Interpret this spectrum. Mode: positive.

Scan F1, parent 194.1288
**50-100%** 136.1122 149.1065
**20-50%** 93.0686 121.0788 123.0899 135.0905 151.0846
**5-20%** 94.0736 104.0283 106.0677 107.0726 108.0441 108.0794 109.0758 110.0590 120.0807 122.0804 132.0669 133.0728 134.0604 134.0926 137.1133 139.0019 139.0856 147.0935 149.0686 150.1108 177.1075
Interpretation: C10H16N3O+; most likely C10H15N3O as [M+H]+. No structure assigned. RT = 0.4 min.
Assigned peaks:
93.0686: C7H9+
107.0726: C7H9N+•
108.0441: C6H6NO+ (loss of C4H10N2)
109.0758: C6H9N2+ (loss of C4H7NO)
110.0590: C6H8NO+ (loss of C4H8N2)
120.0807: C8H10N+ (loss of C2H6N2O)
132.0669: C8H8N2+•
134.0604: C8H8NO+ (loss of C2H8N2)
135.0905: C8H11N2+ (loss of C2H5NO)
136.1122: C9H14N+ (loss of CH2N2O)
139.0856: C7H11N2O+ (loss of C3H5N)
149.1065: C9H13N2+ (loss of CH3NO)
Candidates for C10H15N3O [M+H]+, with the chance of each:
46% Sabcomeline, CON=C(C#N)C1CN2CCC1CC2
4% [(Z)-(4-methylspiro[2.5]oct-4-en-8-ylidene)amino]urea, CC1=CCCC(=NNC(N)=O)C12CC2
50% something else

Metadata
Organism: Solanum tuberosum
Instrument: maXis Impact
Preparation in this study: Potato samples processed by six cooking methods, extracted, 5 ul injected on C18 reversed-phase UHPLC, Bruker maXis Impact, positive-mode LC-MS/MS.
Sample: strain: Atlantic; treatment: Chips; flesh color: White; method: C18 reversed-phase, positive polarity, maXis Impact; material: potato tuber
Study: Potato Metabolites - C18-LC-MS/MS - Positive Polarity
